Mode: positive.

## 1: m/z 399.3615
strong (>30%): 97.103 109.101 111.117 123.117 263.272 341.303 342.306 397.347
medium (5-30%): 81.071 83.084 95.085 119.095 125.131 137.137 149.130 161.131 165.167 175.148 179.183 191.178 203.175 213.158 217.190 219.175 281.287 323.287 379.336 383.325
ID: By mass alone: 111.117 C8H15+, 109.101 C8H13+, 95.085 C7H11+, 81.071 C6H9+. Observed at 574 s.

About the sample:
Species: Euphorbia hyssopifolia
MS platform: Maxis II q-TOF
Study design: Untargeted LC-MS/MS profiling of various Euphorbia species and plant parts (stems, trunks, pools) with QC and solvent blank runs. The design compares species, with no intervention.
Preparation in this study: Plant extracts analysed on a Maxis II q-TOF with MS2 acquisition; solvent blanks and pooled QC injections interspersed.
This injection: material: stem
Project: Various plant parts
